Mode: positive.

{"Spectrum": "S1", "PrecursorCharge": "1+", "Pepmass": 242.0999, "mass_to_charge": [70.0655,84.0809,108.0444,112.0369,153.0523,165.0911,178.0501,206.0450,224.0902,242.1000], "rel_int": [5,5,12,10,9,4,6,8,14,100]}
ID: Mass differences fit H2O to 224.0902. Best ion formula, uncertain: C9H17NNaO5+. Confidence 0.66. Retention time: 0.7 min.
Candidates for C9H17NO5 [M+Na]+, with the chance of each: pantothenic acid, CC(C)(CO)C(O)C(=O)NCCC(=O)O, p=0.36 | not listed, p=0.64

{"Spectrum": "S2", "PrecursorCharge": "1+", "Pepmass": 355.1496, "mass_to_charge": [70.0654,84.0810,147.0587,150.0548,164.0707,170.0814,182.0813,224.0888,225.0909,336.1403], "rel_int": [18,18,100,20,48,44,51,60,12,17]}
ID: Best ion formula, uncertain: C16H23N2O7+. This scan alone may not settle the call. Confidence 0.75. Retention time: 0.8 min.

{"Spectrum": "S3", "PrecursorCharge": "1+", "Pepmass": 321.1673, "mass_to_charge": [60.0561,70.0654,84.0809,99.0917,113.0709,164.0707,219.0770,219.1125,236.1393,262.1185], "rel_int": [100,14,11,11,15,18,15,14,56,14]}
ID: Low-mass fragments fit 113.0709 C5H9N2O+, 99.0917 C5H11N2+, 84.0809 C5H10N+, 70.0654 C4H8N+. Ranked ion formulas (unconfirmed): C14H21N6O3+ 0.13. Retention time: 0.6 min.

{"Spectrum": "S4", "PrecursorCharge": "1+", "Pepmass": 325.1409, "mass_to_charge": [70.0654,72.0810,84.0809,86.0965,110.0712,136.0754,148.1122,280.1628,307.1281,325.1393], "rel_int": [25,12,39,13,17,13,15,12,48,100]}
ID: Best ion formula, uncertain: C15H21N2O6+. This scan alone may not settle the call. Confidence 0.80. Retention time: 0.6 min.

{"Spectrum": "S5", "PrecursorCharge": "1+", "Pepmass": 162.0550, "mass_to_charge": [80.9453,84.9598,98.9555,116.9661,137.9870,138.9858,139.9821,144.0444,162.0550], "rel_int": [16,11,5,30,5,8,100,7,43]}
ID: Likely magnesium adduct ion: MgC3H12N3OS+. Confidence 0.56. Retention time: 0.8 min.

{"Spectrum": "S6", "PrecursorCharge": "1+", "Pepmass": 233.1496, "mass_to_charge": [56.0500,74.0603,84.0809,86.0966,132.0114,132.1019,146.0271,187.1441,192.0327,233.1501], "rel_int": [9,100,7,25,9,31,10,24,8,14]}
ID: Mass differences fit CH2O2 to 187.1441. C10H21N2O4+; most likely C10H20N2O4 as [M+H]+. No structure assigned. Confidence 0.95. Retention time: 0.6 min.
Candidates for C10H20N2O4 [M+H]+, with the chance of each: Threonylleucine, CC(C)CC(NC(=O)C(N)C(C)O)C(=O)O, p=0.30 | Thr-Ile, CCC(C)C(NC(=O)C(N)C(C)O)C(=O)O, p=0.10 | not listed, p=0.60

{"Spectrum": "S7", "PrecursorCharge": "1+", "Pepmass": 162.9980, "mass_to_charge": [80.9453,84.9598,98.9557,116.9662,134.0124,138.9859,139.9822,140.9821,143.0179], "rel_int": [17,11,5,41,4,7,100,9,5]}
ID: Reads as inorganic or metal-containing ion. Confidence 0.80. Retention time: 0.9 min.

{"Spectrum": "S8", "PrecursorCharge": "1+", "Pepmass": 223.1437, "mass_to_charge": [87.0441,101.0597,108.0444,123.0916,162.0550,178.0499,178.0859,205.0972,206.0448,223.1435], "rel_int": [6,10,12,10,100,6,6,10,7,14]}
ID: Best ion formula, uncertain: C12H19N2O2+. This scan alone may not settle the call. Some main peaks are unassigned, so the spectrum may be mixed. Retention time: 0.5 min.

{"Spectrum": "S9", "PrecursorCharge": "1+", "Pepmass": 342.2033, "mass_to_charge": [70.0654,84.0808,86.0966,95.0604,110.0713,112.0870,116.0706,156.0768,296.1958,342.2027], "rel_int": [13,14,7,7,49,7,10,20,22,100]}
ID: C16H28N3O5+; most likely C16H27N3O5 as [M+H]+. No structure assigned. This scan alone may not settle the call. Confidence 0.79. Retention time: 0.9 min.
Candidates for C16H27N3O5 [M+H]+, with the chance of each: CCC(C)C(NC(=O)C1CC(O)CN1C(=O)C1CCCN1)C(=O)O (in silico), p=0.06 | CC(C)CC(NC(=O)C1CC(O)CN1C(=O)C1CCCN1)C(=O)O (in silico), p=0.04 | not listed, p=0.90

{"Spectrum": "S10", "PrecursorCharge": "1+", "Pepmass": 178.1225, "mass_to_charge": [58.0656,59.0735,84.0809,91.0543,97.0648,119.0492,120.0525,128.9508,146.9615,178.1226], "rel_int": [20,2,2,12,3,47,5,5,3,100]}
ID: Mass differences fit C3H9N to 119.0492. [M]+ of C11H16NO; a weak lead is trimethyl(phenacyl)azanium, C[N+](C)(C)CC(=O)c1ccccc1 or something close to it. Confidence 0.51. Retention time: 0.8 min.
Candidates for C11H16NO [M]+, with the chance of each: trimethyl(phenacyl)azanium, C[N+](C)(C)CC(=O)c1ccccc1, p=0.43 | not listed, p=0.57

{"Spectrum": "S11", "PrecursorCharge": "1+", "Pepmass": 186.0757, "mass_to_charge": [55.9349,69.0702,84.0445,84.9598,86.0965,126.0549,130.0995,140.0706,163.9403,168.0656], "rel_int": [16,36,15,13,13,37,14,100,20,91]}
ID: Mass differences fit H2O to 168.0656, CH2O2 to 140.0706, C2H4O2 to 126.0549. C8H12NO4+; most likely C8H11NO4 as [M+H]+. No structure assigned. Confidence 0.86. Retention time: 0.8 min.

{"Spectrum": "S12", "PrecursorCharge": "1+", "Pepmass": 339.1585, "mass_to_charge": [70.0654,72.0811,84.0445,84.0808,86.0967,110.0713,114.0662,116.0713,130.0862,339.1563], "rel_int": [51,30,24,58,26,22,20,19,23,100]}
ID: Best ion formula, uncertain: C16H24ClN4O2+. Confidence 0.55. Retention time: 0.7 min.

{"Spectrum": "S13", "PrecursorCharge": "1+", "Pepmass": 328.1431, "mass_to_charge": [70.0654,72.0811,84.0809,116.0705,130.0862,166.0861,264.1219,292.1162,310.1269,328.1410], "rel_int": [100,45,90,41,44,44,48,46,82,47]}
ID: Low-mass fragments fit 116.0705 C5H10NO2+, 84.0809 C5H10N+, 72.0811 C4H10N+, 70.0654 C4H8N+. Commonly read as 84.0809 (lysine or pipecolate immonium), 70.0654 (proline immonium), though other structures fit. Retention time: 0.6 min.

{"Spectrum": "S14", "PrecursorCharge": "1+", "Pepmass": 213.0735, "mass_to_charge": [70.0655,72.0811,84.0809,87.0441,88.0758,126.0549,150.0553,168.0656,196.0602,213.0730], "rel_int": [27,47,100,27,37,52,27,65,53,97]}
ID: Low-mass fragments fit 87.0441 C4H7O2+, 70.0655 C4H8N+. Commonly read as 70.0655 (proline immonium), though other structures fit. Retention time: 0.8 min.

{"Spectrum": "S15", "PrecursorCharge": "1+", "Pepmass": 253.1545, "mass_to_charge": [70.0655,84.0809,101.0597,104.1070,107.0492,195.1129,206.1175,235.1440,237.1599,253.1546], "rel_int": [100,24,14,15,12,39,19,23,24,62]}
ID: Mass differences fit H2O to 235.1440. [M+H]+ of C13H20N2O3; a weak lead is NCCCCNC(Cc1ccc(O)cc1)C(=O)O or something close to it. Confidence 0.55. Retention time: 0.6 min.
Candidates for C13H20N2O3 [M+H]+, with the chance of each: NCCCCNC(Cc1ccc(O)cc1)C(=O)O, p=0.45 | not listed, p=0.55

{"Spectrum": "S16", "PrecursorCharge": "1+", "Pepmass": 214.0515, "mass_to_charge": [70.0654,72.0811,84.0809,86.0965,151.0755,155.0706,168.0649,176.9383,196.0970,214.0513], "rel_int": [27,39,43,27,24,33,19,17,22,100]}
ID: Low-mass fragments fit 84.0809 C5H10N+. Commonly read as 84.0809 (lysine or pipecolate immonium), though other structures fit. Retention time: 0.8 min.

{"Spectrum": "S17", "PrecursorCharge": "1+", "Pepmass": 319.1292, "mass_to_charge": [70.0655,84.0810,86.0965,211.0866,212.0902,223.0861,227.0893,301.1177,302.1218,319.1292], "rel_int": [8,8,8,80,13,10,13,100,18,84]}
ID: Mass differences fit H2O to 301.1177. C16H19N2O5+; most likely C16H18N2O5 as [M+H]+. No structure assigned. Confidence 0.79. Retention time: 0.8 min.
Candidates for C16H18N2O5 [M+H]+, with the chance of each: 1-(9H-pyrido[3,4-b]indol-1-yl)pentane-1,2,3,4,5-pentol, OCC(O)C(O)C(O)C(O)c1nccc2c1[nH]c1ccccc12 (in silico), p=0.11 | OCc1cc2c([nH]c3ccccc32)c(C(O)C(O)C(O)CO)n1, p=0.06 | 1-(1H-perimidin-2-yl)pentane-1,2,3,4,5-pentol, OCC(O)C(O)C(O)C(O)C1=Nc2cccc3cccc(c23)N1, p=0.04 | not listed, p=0.79

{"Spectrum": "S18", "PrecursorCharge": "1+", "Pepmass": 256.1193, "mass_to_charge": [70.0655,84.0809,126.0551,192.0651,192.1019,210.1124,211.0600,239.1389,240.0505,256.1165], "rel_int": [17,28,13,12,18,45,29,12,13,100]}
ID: Best ion formula, uncertain: C12H18NO5+. This scan alone may not settle the call. Confidence 0.78. Retention time: 0.6 min.

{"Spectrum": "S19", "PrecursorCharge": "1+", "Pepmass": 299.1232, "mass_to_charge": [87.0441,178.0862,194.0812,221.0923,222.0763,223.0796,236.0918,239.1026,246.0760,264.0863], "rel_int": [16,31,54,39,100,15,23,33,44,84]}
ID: Mass differences fit H2O + NH3 to 264.0863, C2H4O2 to 239.1026. Ion formula C13H19N2O6+; adduct and structure open. This scan alone may not settle the call. Confidence 0.93. Retention time: 0.9 min.

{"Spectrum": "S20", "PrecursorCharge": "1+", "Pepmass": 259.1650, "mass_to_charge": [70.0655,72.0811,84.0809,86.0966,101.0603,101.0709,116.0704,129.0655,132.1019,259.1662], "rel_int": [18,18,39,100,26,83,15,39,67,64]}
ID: Best ion formula, uncertain: C12H23N2O4+. This ion alone may not settle the call. Confidence 0.80. Retention time: 0.8 min.

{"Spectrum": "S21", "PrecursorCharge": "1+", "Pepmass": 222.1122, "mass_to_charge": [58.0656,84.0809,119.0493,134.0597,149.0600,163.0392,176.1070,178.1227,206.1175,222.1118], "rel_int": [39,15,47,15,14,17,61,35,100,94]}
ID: Mass differences fit CO2 to 178.1227, CH2O2 to 176.1070, C3H9N to 163.0392. C12H16NO3+; most likely C12H15NO3 as [M+H]+. No structure assigned. Confidence 0.73. Retention time: 0.8 min.

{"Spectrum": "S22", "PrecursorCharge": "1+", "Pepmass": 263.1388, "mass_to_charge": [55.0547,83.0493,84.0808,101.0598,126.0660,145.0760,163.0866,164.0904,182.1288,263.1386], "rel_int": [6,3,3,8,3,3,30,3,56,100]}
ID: Best ion formula, uncertain: C14H19N2O3+. This spectrum alone may not be enough to confirm it. Retention time: 0.8 min.

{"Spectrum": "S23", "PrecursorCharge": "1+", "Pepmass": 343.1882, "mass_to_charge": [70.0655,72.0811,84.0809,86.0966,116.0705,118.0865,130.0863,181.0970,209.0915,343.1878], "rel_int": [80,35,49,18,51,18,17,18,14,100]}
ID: Low-mass fragments fit 118.0865 C5H12NO2+, 116.0705 C5H10NO2+, 86.0966 C5H12N+, 84.0809 C5H10N+, 72.0811 C4H10N+, 70.0655 C4H8N+. Commonly read as 86.0966 (leucine or isoleucine immonium), 84.0809 (lysine or pipecolate immonium), 70.0655 (proline immonium), though other structures fit. Retention time: 0.6 min.

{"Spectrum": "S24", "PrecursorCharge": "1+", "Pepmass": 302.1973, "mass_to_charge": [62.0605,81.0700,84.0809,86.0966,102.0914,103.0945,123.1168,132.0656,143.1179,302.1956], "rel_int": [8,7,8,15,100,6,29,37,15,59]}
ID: Best ion formula, uncertain: C15H28NO5+. Confidence 0.74. Retention time: 0.8 min.
Candidates for C15H27NO5 [M+H]+, with the chance of each: CC1(C)CC(OC(=O)CCC(=O)O)CC(C)(C)N1CCO, p=0.18 | CCON1C(C)(C)CC(OC(=O)CCC(=O)O)CC1(C)C, p=0.05 | not listed, p=0.77

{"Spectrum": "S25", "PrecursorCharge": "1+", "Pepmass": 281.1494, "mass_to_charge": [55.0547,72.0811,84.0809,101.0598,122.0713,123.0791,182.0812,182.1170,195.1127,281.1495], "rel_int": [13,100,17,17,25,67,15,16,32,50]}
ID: [M+H]+ of C14H20N2O4; a weak lead is Val-Tyr, CC(C)C(N)C(=O)NC(Cc1ccc(O)cc1)C(=O)O or something close to it. Confidence 0.69. Retention time: 0.6 min.
Candidates for C14H20N2O4 [M+H]+, with the chance of each: Val-Tyr, CC(C)C(N)C(=O)NC(Cc1ccc(O)cc1)C(=O)O, p=0.69 | not listed, p=0.31

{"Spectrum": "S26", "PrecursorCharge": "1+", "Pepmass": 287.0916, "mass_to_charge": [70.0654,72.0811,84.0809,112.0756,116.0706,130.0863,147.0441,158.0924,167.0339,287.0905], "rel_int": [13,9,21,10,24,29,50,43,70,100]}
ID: Low-mass fragments fit 116.0706 C5H10NO2+, 84.0809 C5H10N+, 72.0811 C4H10N+, 70.0654 C4H8N+. Commonly read as 84.0809 (lysine or pipecolate immonium), 70.0654 (proline immonium), though other structures fit. Retention time: 0.8 min.

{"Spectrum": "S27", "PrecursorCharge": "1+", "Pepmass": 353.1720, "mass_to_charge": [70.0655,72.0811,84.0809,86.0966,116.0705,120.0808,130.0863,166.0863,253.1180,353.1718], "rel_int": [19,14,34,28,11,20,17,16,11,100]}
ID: Low-mass fragments fit 120.0808 C8H10N+, 116.0705 C5H10NO2+, 86.0966 C5H12N+, 84.0809 C5H10N+, 72.0811 C4H10N+, 70.0655 C4H8N+. Commonly read as 120.0808 (phenylalanine immonium), 86.0966 (leucine or isoleucine immonium), 84.0809 (lysine or pipecolate immonium), though other structures fit. Ranked ion formulas (unconfirmed): C17H25N2O6+ 0.09. Retention time: 0.6 min.

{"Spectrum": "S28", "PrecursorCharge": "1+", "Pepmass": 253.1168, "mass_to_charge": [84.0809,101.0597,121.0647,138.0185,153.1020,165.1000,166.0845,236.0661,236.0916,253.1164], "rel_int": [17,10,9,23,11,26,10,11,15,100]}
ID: Low-mass fragments fit 84.0809 C5H10N+. Commonly read as 84.0809 (lysine or pipecolate immonium), though other structures fit. Ranked ion formulas (unconfirmed): C12H17N2O4+ 0.82. Top candidate: [M+H]+ of C12H16N2O4. Retention time: 0.6 min.

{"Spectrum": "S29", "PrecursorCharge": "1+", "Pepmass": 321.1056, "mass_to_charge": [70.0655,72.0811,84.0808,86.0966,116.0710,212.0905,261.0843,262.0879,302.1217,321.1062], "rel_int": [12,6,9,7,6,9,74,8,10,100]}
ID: Mass differences fit C2H4O2 to 261.0843. Low-mass fragments fit 116.0710 C5H10NO2+, 86.0966 C5H12N+, 84.0808 C5H10N+, 72.0811 C4H10N+, 70.0655 C4H8N+. Commonly read as 70.0655 (proline immonium), though other structures fit. Ranked ion formulas (unconfirmed): C13H18N2NaO6+ 0.16. Retention time: 0.7 min.

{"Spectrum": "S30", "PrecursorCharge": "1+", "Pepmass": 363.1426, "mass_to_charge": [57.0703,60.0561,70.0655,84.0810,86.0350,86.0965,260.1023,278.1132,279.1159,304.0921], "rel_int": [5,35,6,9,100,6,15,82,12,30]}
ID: Low-mass fragments fit 86.0965 C5H12N+, 84.0810 C5H10N+, 70.0655 C4H8N+, 57.0703 C4H9+. Retention time: 0.7 min.

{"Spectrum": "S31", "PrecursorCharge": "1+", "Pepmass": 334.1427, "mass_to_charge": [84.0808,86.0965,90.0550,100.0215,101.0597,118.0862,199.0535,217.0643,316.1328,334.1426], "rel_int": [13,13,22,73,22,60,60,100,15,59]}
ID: Mass differences fit H2O to 316.1328. Low-mass fragments fit 118.0862 C5H12NO2+, 90.0550 C3H8NO2+, 86.0965 C5H12N+, 84.0808 C5H10N+. Ranked ion formulas (unconfirmed): C13H24N3O5S+ 0.47. Retention time: 0.6 min.

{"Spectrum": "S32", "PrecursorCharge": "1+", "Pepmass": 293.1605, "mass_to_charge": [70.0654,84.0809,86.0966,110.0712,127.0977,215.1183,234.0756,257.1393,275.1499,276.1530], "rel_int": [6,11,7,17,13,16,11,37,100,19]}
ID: Mass differences fit H2O to 275.1499, 2 H2O to 257.1393. Low-mass fragments fit 86.0966 C5H12N+, 84.0809 C5H10N+, 70.0654 C4H8N+. Ranked ion formulas (unconfirmed): C14H21N4O3+ 0.89. Top candidate: [M+H]+ of C14H20N4O3. Retention time: 0.8 min.

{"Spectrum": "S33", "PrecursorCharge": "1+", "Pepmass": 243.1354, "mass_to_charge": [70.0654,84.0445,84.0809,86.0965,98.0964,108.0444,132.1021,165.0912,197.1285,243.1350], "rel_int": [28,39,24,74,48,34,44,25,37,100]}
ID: C11H19N2O4+; most likely C11H18N2O4 as [M+H]+. No structure assigned. Confidence 0.83. Retention time: 0.7 min.

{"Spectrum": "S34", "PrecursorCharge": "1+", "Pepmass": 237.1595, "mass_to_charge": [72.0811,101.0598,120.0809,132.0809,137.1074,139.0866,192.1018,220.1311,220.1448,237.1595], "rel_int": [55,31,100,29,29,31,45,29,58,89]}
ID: Mass differences fit C2H7N to 192.1018. C13H21N2O2+; most likely C13H20N2O2 as [M+H]+. No structure assigned. Confidence 0.83. Retention time: 0.7 min.
Candidates for C13H20N2O2 [M+H]+, with the chance of each: N-(4-aminobutyl)-3-(2-hydroxyphenyl)propanamide, NCCCCNC(=O)CCc1ccccc1O, p=0.11 | N-(4-aminobutyl)-3-(4-hydroxyphenyl)propanimidic acid, NCCCCNC(=O)CCc1ccc(O)cc1, p=0.09 | NCCCCNC(Cc1ccccc1)C(=O)O (in silico), p=0.06 | not listed, p=0.74

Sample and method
Species: Mus musculus
Acquired on: Q Exactive
Study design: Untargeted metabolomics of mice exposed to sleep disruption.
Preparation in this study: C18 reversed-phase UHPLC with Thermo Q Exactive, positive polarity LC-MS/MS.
Run details: treatment: sleep disruption (group not specified); strain: C57BL/6N; method: C18 reversed-phase UHPLC, positive mode, Q Exactive
Title: ONR MouseStudy
Repository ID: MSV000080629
